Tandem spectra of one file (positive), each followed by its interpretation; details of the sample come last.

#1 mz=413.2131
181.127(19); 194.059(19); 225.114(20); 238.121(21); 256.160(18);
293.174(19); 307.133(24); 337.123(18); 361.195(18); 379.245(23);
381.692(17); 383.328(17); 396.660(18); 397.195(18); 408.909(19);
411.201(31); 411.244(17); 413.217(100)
Best ion formula, uncertain: C19H34NaO8+. Another ion of the same compound would help confirm this. RT 3.9 min.

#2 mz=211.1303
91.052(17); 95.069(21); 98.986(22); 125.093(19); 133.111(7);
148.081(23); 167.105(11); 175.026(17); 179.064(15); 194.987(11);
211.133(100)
Best ion formula, uncertain: C12H19O3+. This scan alone may not settle the call. RT 4.0 min.

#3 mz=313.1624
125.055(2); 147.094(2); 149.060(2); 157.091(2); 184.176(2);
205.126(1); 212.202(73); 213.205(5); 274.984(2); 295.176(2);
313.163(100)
The ion is C14H26NaO6+. Another ion of the same compound would help confirm this. RT 4.0 min.

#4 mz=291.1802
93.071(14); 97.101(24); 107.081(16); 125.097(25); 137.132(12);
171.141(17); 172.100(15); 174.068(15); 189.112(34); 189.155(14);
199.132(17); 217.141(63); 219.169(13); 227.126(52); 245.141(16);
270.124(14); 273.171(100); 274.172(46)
Best ion formula, uncertain: C14H27O6+. RT 4.0 min.

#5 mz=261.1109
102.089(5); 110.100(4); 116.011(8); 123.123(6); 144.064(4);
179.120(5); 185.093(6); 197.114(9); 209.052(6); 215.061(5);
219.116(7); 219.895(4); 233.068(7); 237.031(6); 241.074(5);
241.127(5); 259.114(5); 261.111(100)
Best ion formula, uncertain: C13H18NaO4+. Another ion of the same compound would help confirm this. RT 4.0 min.

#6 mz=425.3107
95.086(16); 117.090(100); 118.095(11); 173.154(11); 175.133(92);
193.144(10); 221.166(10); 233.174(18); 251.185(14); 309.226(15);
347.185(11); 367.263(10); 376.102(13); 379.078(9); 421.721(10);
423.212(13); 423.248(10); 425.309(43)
Likely PPG (7), CC(O)COC(C)COC(C)COC(C)COC(C)COC(C)COC(C)CO (C21H44O8, [M+H]+). Likely class: Organooxygen compounds. (p = 0.85). RT 4.1 min.
Peaks: 425.309 = C21H45O8+ precursor; 309.226 = C15H33O6+; 251.185 = C12H27O5+; 233.174 = C12H25O4+; 193.144 = C9H21O4+; 175.133 = C9H19O3+; 173.154 = C10H21O2+; 117.090 = C6H13O2+; 95.086 = C7H11+
Ranked candidates for C21H44O8 [M+H]+: 85% PPG (7), CC(O)COC(C)COC(C)COC(C)COC(C)COC(C)COC(C)CO; 15% none of these

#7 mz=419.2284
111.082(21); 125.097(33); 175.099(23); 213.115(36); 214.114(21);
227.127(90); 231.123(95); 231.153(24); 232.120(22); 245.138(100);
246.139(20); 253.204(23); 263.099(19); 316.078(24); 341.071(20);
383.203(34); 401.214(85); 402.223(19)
Best ion formula, uncertain: C20H35O9+. This scan alone may not settle the call. RT 4.1 min.

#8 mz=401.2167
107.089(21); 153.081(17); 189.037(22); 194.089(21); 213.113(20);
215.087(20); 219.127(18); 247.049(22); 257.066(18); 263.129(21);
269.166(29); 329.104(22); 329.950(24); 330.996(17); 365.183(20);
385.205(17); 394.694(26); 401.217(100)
Best ion formula, uncertain: C20H33O8+. Another ion of the same compound would help confirm this. Much of the strong signal is not assigned to this ion. RT 4.1 min.

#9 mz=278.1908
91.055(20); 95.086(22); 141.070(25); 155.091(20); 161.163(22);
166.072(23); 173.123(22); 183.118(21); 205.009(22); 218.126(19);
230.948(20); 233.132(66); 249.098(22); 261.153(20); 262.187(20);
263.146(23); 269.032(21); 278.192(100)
Best ion formula, uncertain: C20H24N+. Much of the strong signal is not assigned to this ion. RT 4.1 min.

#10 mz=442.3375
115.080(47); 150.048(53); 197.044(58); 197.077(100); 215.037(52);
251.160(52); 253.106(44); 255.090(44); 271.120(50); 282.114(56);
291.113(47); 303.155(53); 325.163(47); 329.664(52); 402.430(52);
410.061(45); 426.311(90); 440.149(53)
The ion is C21H48NO8+. This scan alone may not settle the call. Much of the strong signal is not assigned to this ion. RT 4.1 min.

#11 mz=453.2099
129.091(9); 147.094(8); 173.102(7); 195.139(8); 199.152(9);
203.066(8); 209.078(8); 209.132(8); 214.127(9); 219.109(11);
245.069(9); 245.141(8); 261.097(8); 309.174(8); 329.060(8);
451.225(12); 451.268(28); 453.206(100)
Best ion formula, uncertain: C21H34NaO9+. Another ion of the same compound would help confirm this. RT 4.1 min.

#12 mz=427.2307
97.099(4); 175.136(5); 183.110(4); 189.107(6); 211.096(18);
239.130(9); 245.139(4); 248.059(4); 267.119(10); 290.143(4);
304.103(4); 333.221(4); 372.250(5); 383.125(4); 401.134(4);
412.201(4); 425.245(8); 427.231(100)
The ion is C20H36NaO8+. Another ion of the same compound would help confirm this. RT 4.1 min.

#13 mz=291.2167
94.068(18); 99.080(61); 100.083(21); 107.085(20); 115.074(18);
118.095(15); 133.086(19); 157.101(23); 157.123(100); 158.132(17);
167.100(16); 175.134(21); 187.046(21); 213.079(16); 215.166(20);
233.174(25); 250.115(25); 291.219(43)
Likely formula C15H30O5 ([M+H]+, ion C15H31O5+). This scan alone may not settle the call. (p = 0.82). RT 4.1 min.
Peaks: 291.219 = C15H31O5+ precursor; 233.174 = C12H25O4+ (loss of C3H6O); 215.166 = C12H23O3+ (loss of C3H8O2); 175.134 = C9H19O3+; 157.123 = C9H17O2+; 157.101 = C12H13+; 133.086 = C6H13O3+; 115.074 = C6H11O2+; 107.085 = C8H11+; 99.080 = C6H11O+
Ranked candidates for C15H30O5 [M+H]+: 26% C=CCOCC(C)OCC(C)OCC(C)OCC(C)O; 19% C=CCOCC(CC)(CO)COCC(CC)(CO)CO; 55% none of these

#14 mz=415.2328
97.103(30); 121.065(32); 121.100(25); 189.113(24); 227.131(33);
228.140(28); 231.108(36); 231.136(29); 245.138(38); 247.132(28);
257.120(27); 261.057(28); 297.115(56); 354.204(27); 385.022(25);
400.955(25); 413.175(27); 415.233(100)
Best ion formula, uncertain: C21H35O8+. This scan alone may not settle the call. RT 4.3 min.

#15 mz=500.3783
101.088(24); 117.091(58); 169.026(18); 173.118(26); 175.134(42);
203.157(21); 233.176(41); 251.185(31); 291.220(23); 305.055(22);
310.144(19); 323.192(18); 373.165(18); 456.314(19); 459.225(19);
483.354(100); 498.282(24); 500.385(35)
Tentatively PPG (8), CC(O)COC(C)COC(C)COC(C)COC(C)COC(C)COC(C)COC(C)CO (C24H50O9, [M+NH4]+). Much of the strong signal is not assigned to this ion. RT 4.4 min.

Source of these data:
Species: Homo sapiens
Acquired on: maXis
Preparation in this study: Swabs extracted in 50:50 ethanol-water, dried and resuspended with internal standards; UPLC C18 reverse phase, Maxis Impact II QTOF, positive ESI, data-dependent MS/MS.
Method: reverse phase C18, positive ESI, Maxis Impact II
Material: skin swab, chest
Clinical group: healthy
Time: Week 7
Dataset: Lululemon clothes study
